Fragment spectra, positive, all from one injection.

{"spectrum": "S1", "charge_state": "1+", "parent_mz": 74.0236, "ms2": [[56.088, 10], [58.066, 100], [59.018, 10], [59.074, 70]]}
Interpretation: Composition C2H4NO2+; not identified further. Possibly formed in the source. Much of the strong signal is not assigned to this ion. RT 5.1 min. Energy setting: 35.

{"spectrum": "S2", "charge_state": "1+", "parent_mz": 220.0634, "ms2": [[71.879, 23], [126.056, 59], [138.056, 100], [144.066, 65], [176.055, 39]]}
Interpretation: Ranked ion formulas (unconfirmed): C8H14NO4S+ (score 0.79, explains 70%). The first would be C8H13NO4S as [M+H]+. If C8H14NO4S+: fragments: 144.066 C6H10NO3+, 138.056 C7H8NO2+, 126.056 C6H8NO2+. RT 6.6 min. Energy setting: 35.

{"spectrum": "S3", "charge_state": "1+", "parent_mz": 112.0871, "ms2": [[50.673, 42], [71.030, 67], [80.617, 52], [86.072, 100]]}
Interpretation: Composition C5H10N3+; not identified further. A better scan would help confirm this. Much of the strong signal is not assigned to this ion. RT 10.3 min. Energy setting: 35.

{"spectrum": "S4", "charge_state": "1+", "parent_mz": 116.0708, "ms2": [[70.066, 100, "C4H8N+ (loss of CH2O2)"], [88.076, 23, "C4H10NO+ (loss of CO)"], [93.930, 12], [116.070, 56, "precursor"]]}
Interpretation: Ion C5H10NO2+, likely [M+H]+ of C5H9NO2; structure open. Likely class: Carboxylic acids and derivatives. RT 13.2 min. Energy setting: 35.
Possible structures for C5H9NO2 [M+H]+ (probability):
- Proline, O=C(O)C1CCCN1: 0.27
- none of these: 0.73

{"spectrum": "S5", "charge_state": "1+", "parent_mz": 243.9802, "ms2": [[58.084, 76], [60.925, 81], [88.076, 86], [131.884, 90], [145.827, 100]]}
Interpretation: Reads as inorganic or metal-containing ion. RT 17.2 min. Energy setting: 35.

{"spectrum": "S6", "charge_state": "1+", "parent_mz": 149.1171, "ms2": [[59.050, 22, "C3H7O+ (loss of C4H10O2)"], [73.065, 100, "C4H9O+ (loss of C3H8O2)"], [109.961, 5]]}
Interpretation: Ion C7H17O3+, likely [M+H]+ of C7H16O3; structure open. RT 22.1 min. Energy setting: 35.

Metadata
Organism: Mus musculus
Mass spectrometer: Thermo Q Exactive Orbitrap
Study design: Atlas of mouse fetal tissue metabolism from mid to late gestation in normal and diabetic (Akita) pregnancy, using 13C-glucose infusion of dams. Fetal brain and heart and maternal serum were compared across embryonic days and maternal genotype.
Sample metadata: genotype: Akita diabetic dam; time: embryonic day 18; treatment: 13C-glucose infusion of dam for 3 hours; health: diabetic pregnancy (hyperglycemic); material: fetal brain
Dataset: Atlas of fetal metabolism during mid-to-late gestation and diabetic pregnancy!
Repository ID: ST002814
